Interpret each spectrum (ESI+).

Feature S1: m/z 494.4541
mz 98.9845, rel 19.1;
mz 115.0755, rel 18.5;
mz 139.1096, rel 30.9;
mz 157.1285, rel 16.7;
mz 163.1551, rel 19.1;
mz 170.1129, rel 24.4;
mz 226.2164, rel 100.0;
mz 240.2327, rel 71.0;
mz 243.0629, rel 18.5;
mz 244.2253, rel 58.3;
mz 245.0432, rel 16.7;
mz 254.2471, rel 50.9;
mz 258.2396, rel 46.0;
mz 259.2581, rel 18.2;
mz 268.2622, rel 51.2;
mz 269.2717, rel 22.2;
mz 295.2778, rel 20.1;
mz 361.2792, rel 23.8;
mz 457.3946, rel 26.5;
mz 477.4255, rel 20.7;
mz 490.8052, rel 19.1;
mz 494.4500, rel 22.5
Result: Ion formula probably C31H60NO3+. This scan alone may not settle the call. It comes off at 9.5 min.

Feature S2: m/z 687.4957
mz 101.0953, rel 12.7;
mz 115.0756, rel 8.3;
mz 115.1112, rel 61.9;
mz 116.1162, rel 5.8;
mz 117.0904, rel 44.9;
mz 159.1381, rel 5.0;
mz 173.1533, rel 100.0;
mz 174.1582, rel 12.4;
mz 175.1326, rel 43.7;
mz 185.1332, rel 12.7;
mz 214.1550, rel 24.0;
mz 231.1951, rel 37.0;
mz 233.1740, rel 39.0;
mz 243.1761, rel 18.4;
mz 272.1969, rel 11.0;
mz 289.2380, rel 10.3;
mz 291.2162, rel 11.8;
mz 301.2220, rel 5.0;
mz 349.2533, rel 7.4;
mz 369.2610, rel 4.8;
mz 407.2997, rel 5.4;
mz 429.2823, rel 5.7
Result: Candidate ion formulas, none certain: C37H71N2O7S+ (93% of fragment height). It comes off at 9.4 min.

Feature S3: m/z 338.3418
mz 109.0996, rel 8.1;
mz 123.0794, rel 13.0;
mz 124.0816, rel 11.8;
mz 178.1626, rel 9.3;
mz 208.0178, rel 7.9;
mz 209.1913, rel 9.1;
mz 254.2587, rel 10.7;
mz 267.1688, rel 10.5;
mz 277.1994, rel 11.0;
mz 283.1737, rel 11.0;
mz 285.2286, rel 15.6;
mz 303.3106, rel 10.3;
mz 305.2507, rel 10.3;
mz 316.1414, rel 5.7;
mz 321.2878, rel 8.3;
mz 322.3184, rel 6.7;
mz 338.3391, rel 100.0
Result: The ion is C22H44NO+. This scan alone may not settle the call. It comes off at 9.4 min.

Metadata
Species: Homo sapiens
Acquired on: maXis
Preparation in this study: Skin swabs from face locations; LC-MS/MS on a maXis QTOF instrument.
Material: facial skin swab
Time: day 1, 4 hours after first use
Treatment: Colgate facial cleanser
Data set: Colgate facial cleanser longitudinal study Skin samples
Tags: Facial cleanser, skin, temporal
